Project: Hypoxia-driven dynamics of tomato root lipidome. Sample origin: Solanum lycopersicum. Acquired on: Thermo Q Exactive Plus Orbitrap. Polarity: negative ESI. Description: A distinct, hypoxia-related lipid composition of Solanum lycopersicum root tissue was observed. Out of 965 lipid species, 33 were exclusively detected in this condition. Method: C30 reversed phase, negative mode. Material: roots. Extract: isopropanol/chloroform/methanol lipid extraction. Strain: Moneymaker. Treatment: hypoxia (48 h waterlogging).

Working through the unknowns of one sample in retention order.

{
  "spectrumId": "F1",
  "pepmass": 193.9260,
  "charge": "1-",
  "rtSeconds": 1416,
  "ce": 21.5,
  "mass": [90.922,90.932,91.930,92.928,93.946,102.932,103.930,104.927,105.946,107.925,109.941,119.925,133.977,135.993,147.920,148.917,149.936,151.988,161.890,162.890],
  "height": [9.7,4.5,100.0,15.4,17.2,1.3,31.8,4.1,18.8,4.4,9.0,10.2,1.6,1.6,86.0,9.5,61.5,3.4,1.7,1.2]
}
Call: Likely inorganic or metal-containing ion.

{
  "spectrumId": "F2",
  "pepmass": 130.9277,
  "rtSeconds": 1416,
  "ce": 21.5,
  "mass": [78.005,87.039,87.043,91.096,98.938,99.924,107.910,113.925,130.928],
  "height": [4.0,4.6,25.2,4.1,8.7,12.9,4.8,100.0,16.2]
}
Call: Likely inorganic or metal-containing ion.

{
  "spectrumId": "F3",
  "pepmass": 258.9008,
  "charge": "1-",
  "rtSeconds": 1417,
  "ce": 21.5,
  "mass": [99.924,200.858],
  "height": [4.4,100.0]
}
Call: Likely inorganic or metal-containing ion. A better scan would help confirm this.

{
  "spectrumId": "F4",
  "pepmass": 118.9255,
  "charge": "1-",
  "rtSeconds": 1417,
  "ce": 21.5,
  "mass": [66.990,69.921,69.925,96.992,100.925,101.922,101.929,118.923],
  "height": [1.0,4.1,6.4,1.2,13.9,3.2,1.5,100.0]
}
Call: Likely inorganic or metal-containing ion. The spectrum may be mixed.

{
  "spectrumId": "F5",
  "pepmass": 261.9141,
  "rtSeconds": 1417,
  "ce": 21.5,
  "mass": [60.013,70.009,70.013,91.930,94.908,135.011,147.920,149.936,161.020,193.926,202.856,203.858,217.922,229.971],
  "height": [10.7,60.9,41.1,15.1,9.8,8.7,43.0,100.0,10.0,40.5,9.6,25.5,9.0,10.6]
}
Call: Likely inorganic or metal-containing ion.

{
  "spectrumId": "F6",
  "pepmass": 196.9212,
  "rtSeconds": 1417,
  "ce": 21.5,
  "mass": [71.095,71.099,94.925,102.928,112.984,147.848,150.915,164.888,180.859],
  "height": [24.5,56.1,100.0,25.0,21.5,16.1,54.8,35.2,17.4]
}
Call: Likely inorganic or metal-containing ion.

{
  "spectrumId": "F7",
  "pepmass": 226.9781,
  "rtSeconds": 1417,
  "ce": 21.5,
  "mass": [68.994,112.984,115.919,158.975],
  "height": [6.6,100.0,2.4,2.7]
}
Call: Likely inorganic or metal-containing ion. A better scan would help confirm this.

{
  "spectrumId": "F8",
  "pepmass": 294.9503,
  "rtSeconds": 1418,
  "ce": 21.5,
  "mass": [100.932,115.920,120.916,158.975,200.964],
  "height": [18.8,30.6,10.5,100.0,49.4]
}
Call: Likely inorganic or metal-containing ion.

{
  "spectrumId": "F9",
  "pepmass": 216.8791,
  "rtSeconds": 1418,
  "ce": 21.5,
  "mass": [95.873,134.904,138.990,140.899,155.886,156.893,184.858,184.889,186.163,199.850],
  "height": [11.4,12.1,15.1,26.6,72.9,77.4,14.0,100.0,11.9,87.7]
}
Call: Likely inorganic or metal-containing ion. The spectrum may be mixed.

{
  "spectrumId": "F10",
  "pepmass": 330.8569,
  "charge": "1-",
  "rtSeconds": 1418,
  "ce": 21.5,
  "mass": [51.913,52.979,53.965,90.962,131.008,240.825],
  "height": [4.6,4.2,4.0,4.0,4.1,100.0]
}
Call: Likely inorganic or metal-containing ion.

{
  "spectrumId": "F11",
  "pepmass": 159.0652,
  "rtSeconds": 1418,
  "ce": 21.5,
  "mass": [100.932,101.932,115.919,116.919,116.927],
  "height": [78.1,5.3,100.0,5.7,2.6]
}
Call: Likely inorganic or metal-containing ion. The spectrum may be mixed.

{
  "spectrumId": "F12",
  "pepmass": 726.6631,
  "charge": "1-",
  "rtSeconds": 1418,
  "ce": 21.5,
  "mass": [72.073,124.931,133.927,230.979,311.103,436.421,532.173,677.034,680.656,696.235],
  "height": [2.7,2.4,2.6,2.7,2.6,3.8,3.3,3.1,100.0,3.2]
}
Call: The ion is C44H88NO6-. A better scan would help confirm this.
Peak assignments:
680.656: C43H86NO4- (CH2O2 lost)

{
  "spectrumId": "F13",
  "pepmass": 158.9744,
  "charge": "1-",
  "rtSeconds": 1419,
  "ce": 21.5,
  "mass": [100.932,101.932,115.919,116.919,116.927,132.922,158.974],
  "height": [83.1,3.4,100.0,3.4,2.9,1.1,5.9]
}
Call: Likely inorganic or metal-containing ion.

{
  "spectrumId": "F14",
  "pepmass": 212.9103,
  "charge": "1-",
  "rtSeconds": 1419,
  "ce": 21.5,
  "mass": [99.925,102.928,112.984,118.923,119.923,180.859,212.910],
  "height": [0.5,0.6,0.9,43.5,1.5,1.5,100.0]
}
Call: Likely inorganic or metal-containing ion.

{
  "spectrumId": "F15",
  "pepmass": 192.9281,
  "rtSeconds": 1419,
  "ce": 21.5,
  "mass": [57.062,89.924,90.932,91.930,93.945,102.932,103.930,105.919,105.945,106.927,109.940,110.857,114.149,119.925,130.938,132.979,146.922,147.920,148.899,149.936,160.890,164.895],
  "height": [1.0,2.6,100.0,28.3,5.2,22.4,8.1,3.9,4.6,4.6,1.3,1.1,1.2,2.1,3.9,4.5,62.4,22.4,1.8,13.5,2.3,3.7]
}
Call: Likely inorganic or metal-containing ion.

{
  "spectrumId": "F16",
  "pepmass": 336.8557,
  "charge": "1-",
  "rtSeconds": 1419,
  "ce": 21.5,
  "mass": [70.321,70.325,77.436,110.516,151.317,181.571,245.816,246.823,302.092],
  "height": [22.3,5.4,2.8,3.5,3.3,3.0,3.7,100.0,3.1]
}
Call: Likely inorganic or metal-containing ion. A better scan would help confirm this.
